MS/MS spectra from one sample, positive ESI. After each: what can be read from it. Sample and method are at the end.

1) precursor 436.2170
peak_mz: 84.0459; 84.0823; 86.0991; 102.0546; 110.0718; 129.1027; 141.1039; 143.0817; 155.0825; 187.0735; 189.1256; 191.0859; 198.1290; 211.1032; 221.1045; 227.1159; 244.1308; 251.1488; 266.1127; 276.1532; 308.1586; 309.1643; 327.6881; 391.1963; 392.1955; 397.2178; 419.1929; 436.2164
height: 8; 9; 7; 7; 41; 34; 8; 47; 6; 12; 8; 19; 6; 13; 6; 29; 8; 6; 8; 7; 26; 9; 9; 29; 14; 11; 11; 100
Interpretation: Ion formula probably C18H31N5NaO6+. This ion alone may not settle the call. Observed at 1.3 min.

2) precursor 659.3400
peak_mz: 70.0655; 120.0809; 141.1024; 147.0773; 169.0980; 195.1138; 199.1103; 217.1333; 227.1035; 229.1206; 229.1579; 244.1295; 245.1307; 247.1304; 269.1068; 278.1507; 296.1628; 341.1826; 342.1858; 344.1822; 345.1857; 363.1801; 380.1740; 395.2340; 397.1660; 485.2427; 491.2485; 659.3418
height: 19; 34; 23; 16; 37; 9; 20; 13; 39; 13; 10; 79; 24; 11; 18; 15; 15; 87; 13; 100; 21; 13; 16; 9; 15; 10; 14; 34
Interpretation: Assigned ions: 344.1822 C15H26N3O6+, 244.1295 C10H18N3O4+, 169.0980 C8H13N2O2+. Likely formula C32H46N6O9 ([M+H]+, ion C32H47N6O9+). Observed at 3.1 min.
Structure candidates for C32H46N6O9 [M+H]+, most likely first: CC(N)C(=O)N1CCCC1C(=O)NC(Cc1ccccc1)C(=O)N1CCCC1C(=O)NC(CCC(=O)O)C(=O)NC(C(=O)O)C(C)C (in silico), p=13%; not listed, p=87%

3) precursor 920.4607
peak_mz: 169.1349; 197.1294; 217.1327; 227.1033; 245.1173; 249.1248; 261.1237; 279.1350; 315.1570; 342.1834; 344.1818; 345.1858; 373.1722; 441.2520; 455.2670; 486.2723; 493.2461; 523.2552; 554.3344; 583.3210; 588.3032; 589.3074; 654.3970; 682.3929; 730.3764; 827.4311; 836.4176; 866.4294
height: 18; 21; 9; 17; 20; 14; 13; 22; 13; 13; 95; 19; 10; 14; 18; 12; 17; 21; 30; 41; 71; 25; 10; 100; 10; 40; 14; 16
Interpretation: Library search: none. Formula: undetermined. Losses from the precursor: 3 H2O to 866.4294. Fragments with one fitting formula: 169.1349 C9H17N2O+. Observed at 3.1 min.

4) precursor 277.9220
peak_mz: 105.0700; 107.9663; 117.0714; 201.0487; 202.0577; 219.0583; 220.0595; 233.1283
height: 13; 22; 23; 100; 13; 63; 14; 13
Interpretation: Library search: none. Formula: undetermined. Observed at 4.1 min.

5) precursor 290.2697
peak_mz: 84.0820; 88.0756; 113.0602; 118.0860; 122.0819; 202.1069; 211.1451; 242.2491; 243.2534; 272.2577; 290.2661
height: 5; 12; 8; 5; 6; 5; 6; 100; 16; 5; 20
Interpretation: Fragments: 242.2491 C15H32NO+, 122.0819 C4H12NO3+, 113.0602 C6H9O2+, 88.0756 C4H10NO+. Likely formula C16H35NO3 ([M+H]+, ion C16H36NO3+). Observed at 4.2 min.
Structure candidates for C16H35NO3 [M+H]+, most likely first: N,N-bis(2-hydroxyethyl)dodecan-1-amine oxide, CCCCCCCCCCCC[N+]([O-])(CCO)CCO, p=46%; not listed, p=54%

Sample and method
Sample origin: Akkermansia muciniphila
MS platform: impact HD
Preparation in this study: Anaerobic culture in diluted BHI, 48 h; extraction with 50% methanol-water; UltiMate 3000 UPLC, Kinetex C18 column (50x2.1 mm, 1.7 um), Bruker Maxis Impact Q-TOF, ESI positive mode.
Sample: extract: methanol-water (1:1); setting: anaerobic; time: 48 h; strain: ATCC BAA-835; medium: diluted BHI; material: bacterial culture; treatment: no compound mix (control)
Study: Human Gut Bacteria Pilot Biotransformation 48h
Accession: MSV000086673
